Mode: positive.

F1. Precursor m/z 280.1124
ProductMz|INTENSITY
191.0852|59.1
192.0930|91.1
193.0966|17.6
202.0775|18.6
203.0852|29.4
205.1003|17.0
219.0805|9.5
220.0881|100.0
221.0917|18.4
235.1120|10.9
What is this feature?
Likely calcium adduct ion: CaC17H20O+. Retention time: 323 s.

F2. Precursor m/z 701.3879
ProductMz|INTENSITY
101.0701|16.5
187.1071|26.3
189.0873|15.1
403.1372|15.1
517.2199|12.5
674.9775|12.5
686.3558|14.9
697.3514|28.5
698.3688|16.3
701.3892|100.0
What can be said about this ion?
Best ion formula, uncertain: C30H62NaO16+. Another ion of the same compound would help confirm this. Retention time: 324 s.

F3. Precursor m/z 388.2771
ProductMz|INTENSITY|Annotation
102.0663|9.4|C3H8N3O+
129.1014|26.3|C6H13N2O+
130.0857|71.4|C6H12NO2+
133.0854|11.3|
147.1123|96.3|C6H15N2O2+
196.1685|13.3|C12H22NO+ loss of C7H16N2O4
214.1801|100.0|C12H24NO2+ loss of C7H14N2O3
215.1840|10.9|
242.1756|12.1|C13H24NO3+ loss of C6H14N2O2
388.2806|36.8|C19H38N3O5+ precursor
Best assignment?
C19H38N3O5+; most likely C19H37N3O5 as [M+H]+. No structure assigned. A better scan would help confirm this. Retention time: 330 s.
Possible structures for C19H37N3O5 [M+H]+ (probability): 14% CCCCCC(O)CC(=O)NC(C(=O)NC(CCCCN)C(=O)O)C(C)C (in silico); 86% none of these

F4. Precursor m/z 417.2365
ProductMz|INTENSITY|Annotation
102.0667|11.3|
133.0856|100.0|
144.0762|62.2|
149.0231|34.3|C8H5O3+
166.0897|58.4|
177.1117|45.3|
188.1029|36.8|
210.1166|17.9|
221.1374|15.7|
232.1284|12.7|
Annotation?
C23H33N2O5+; most likely C23H32N2O5 as [M+H]+. No structure assigned. Retention time: 336 s.

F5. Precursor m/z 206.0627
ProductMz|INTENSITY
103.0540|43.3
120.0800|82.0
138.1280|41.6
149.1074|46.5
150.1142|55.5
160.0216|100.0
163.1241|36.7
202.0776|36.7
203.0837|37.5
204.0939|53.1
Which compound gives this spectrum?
Precursor loses C2H6O to 160.0216. Retention time: 340 s.

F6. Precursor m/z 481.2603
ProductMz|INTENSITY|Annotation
99.0431|21.1|C5H7O2+
111.0431|28.3|C6H7O2+
133.0853|100.0|
144.0765|26.3|
166.0903|25.1|
177.1120|27.9|
188.1040|23.2|
230.1131|18.8|
318.1656|20.2|
481.2615|40.5|C20H42NaO11+ precursor
Best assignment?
[M+Na]+ of C20H42O11; best candidate, uncertain: decaethylene glycol, OCCOCCOCCOCCOCCOCCOCCOCCOCCOCCO. A better scan would help confirm this. Retention time: 342 s.
Possible structures for C20H42O11 [M+Na]+ (probability): 61% decaethylene glycol, OCCOCCOCCOCCOCCOCCOCCOCCOCCOCCO; 39% none of these

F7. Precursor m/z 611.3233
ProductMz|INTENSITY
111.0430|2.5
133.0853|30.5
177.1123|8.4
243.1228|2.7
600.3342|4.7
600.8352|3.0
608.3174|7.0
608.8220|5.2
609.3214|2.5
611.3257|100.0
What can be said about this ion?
Formula candidates: C28H51O14+ 0.15. Retention time: 343 s.

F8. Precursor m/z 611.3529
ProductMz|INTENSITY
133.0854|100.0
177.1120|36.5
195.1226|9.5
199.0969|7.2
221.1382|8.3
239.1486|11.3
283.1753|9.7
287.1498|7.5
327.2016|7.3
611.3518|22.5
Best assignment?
Formula candidates: C36H51O8+ 0.30. Retention time: 346 s.

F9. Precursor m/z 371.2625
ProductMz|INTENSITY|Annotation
129.1018|18.6|C6H13N2O+
130.0855|18.7|C6H12NO2+
143.1173|100.0|C7H15N2O+
147.1123|38.4|C6H15N2O2+
171.1128|58.0|C8H15N2O2+
185.1645|31.2|C10H21N2O+ loss of C13H14O
213.1597|34.8|C11H21N2O2+ loss of C12H14
260.1968|47.5|C17H26NO+ loss of C6H9NO
359.2659|17.2|
371.2663|27.7|C23H35N2O2+ precursor
What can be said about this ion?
Best ion formula, uncertain: C23H35N2O2+. A better scan would help confirm this. Retention time: 347 s.

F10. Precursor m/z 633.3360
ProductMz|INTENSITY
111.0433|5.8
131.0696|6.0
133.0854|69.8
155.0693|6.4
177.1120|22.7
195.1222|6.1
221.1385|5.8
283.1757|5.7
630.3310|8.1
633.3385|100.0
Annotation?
Formula candidates: C38H49O8+ 0.21. Retention time: 347 s.

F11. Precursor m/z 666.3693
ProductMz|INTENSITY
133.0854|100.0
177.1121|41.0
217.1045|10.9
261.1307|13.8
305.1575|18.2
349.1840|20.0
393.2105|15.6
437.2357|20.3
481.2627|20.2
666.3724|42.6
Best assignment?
Formula candidates: C31H56NO14+ 0.13. Retention time: 354 s.

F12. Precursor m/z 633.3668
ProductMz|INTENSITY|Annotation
133.0858|100.0|
175.0958|12.6|C8H15O4+
177.1125|43.6|
195.1222|12.8|C8H19O5+
221.1387|16.2|
239.1491|14.3|C10H23O6+
265.1663|11.3|
283.1758|10.0|C12H27O7+
371.2309|13.2|
633.3730|23.5|C28H57O15+ precursor
Annotation?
C28H57O15+; most likely C28H56O15 as [M+H]+. No structure assigned. Retention time: 356 s.
Possible structures for C28H56O15 [M+H]+ (probability): 44% COC(=O)CCOCCOCCOCCOCCOCCOCCOCCOCCOCCOCCOCCOCCO; 11% CC(=O)OCCOCCOCCOCCOCCOCCOCCOCCOCCOCCOCCOCCOCCO; 45% none of these

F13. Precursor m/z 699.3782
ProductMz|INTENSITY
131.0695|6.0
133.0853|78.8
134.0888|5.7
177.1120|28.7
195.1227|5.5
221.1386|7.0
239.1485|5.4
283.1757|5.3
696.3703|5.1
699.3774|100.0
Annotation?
Formula candidates: C32H59O16+ 0.29. Retention time: 358 s.

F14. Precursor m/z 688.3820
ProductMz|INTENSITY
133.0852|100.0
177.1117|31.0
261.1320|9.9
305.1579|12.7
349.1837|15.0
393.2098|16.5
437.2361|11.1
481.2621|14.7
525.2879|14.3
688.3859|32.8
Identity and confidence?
Formula candidates: C41H54NO8+ 0.14; C34H58NO13+ 0.08. Retention time: 359 s.

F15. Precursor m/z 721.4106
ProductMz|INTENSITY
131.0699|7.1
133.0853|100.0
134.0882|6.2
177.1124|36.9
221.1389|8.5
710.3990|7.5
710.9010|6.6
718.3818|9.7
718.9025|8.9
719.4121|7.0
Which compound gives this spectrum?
Formula candidates: C32H66O15P+ 0.24; C39H61O12+ 0.11. Retention time: 360 s.

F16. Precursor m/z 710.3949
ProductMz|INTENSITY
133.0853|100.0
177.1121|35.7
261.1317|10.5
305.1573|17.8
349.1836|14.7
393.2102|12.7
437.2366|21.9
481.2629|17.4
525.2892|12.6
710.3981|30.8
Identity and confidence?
Formula candidates: C33H60NO15+ 0.14. Retention time: 362 s.

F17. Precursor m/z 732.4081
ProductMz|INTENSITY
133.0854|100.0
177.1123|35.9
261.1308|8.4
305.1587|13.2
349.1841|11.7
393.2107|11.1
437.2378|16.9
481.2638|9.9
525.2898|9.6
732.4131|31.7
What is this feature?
Formula candidates: C36H62NO14+ 0.15; C43H58NO9+ 0.12. Retention time: 364 s.

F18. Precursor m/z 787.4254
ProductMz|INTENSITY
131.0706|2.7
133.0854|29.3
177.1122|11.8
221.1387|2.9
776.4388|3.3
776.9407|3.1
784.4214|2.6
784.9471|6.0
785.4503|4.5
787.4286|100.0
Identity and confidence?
Best ion formula, uncertain: C36H67O18+. Retention time: 367 s.

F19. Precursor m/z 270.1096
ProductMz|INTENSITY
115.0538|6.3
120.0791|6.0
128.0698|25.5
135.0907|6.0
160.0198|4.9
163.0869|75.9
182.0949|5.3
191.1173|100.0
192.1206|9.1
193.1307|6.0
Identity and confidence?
No confident match or formula. Retention time: 374 s.

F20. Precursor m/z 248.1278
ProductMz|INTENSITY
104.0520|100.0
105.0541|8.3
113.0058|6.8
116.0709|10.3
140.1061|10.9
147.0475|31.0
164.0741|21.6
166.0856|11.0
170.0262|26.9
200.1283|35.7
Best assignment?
Best ion formula, uncertain: C14H18NO3+. Much of the strong signal is not assigned to this ion. Retention time: 376 s.

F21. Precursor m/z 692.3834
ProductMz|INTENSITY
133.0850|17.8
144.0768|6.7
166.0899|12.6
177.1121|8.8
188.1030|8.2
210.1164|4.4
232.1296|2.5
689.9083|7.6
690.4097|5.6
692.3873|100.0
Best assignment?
Best ion formula, uncertain: C33H58NO14+. A better scan would help confirm this. Retention time: 380 s.

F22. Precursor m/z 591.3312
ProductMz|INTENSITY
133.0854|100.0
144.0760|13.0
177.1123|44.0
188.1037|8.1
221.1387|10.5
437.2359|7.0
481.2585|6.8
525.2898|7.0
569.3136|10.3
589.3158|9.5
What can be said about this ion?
Formula candidates: C29H51O12+ 0.15. Retention time: 381 s.

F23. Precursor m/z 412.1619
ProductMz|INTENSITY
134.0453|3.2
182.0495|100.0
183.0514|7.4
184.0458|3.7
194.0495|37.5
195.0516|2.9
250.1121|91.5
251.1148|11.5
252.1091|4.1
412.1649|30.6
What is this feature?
C17H26N5O5S+; most likely C17H25N5O5S as [M+H]+. No structure assigned. Class: Purine nucleosides. Retention time: 389 s.
Possible structures for C17H25N5O5S [M+H]+ (probability): 21% CSc1nc(NCC=C(C)C)c2ncn(C3OC(CO)C(O)C(O)C3O)c2n1 (in silico); 79% none of these

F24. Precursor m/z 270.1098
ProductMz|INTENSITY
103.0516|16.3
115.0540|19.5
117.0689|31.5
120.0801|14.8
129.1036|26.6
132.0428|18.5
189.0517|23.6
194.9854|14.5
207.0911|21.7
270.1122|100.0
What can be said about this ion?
Best ion formula, uncertain: C16H16NO3+. A better scan would help confirm this. Retention time: 400 s.

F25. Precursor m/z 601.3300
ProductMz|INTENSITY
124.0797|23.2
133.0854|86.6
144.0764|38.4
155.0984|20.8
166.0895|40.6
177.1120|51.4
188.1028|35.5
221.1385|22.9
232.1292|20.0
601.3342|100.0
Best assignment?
Formula candidates: C27H54O12P+ 0.25. Retention time: 402 s.

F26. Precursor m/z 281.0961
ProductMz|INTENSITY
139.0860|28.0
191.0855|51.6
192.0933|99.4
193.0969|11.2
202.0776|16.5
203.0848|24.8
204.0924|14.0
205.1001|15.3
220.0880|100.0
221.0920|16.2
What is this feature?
Likely calcium adduct ion: CaC14H22OCl+. Retention time: 404 s.

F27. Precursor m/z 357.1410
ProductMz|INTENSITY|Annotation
121.0642|80.3|C8H9O+
122.0683|4.7|
137.0234|100.0|C7H5O3+
138.0257|8.6|
164.1073|18.1|C10H14NO+ loss of C9H7NO4
192.0654|8.8|C10H10NO3+ loss of C9H11NO2
220.0874|16.3|
221.1298|9.7|
241.1351|9.8|
357.1440|40.2|C19H21N2O5+ precursor
Annotation?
Best ion formula, uncertain: C19H21N2O5+. Retention time: 412 s.
Possible structures for C19H20N2O5 [M+H]+ (probability): 14% CC1OC(c2cccc(O)c2O)=NC1C(=O)NCCc1ccc(O)cc1 (in silico); 86% none of these

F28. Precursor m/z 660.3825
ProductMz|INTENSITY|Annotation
102.0655|30.0|C3H8N3O+
124.0797|41.9|
133.0855|100.0|
155.0991|30.1|
166.0907|21.2|
177.1125|61.0|
188.1035|18.9|
199.1268|27.3|
210.1189|17.8|
221.1376|28.2|
What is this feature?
Best ion formula, uncertain: C28H58N3O14+. Retention time: 414 s.
Possible structures for C28H57N3O14 [M+H]+ (probability): 21% [N-]=[N+]=NCCOCCOCCOCCOCCOCCOCCOCCOCCOCCOCCOCCOCCOCCO; 79% none of these

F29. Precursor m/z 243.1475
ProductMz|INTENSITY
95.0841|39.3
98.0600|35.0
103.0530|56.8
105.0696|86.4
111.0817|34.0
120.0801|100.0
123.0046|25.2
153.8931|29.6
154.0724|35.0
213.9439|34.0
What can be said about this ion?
Best ion formula, uncertain: C15H19N2O+. Retention time: 420 s.

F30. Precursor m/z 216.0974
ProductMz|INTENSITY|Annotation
115.0533|98.5|C9H7+ loss of C4H7NO2
116.0591|21.2|
128.0614|100.0|
129.0680|37.0|C10H9+ loss of C3H5NO2
142.0644|51.7|C10H8N+ loss of C3H6O2
143.0852|99.4|C11H11+ loss of C2H3NO2
153.0693|17.0|C12H9+ loss of CH5NO2
168.0807|13.2|C12H10N+ loss of CH4O2
169.0876|12.8|
170.0962|64.1|C12H12N+ loss of CH2O2
Annotation?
C13H14NO2+; most likely C13H13NO2 as [M+H]+. No structure assigned. Retention time: 422 s.

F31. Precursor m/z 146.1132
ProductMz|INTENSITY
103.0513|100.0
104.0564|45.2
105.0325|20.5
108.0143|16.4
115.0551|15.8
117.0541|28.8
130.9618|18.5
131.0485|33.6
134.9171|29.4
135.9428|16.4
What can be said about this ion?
Unassigned. Retention time: 439 s.

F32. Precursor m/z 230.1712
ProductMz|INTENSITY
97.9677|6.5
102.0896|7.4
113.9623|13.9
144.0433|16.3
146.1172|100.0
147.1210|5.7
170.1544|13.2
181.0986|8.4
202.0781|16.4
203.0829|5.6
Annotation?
Formula candidates: C12H24NO3+ 0.09. Retention time: 440 s.

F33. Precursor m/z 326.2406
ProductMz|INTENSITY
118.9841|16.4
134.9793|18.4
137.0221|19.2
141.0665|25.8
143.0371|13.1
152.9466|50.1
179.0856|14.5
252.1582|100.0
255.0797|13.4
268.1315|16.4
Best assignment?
Unknown. Retention time: 442 s.

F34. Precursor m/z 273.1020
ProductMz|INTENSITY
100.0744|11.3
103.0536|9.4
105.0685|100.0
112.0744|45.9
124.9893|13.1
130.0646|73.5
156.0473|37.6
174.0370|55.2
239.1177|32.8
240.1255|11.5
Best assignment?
Formula candidates: C15H17N2OS+ 0.16. Retention time: 455 s.

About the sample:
Species: Photorhabdus or Xenorhabdus
Acquired on: impact
Preparation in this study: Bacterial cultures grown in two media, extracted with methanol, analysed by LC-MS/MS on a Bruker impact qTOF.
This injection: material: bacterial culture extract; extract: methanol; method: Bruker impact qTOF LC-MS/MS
Title: PhotoXeno Thai screen
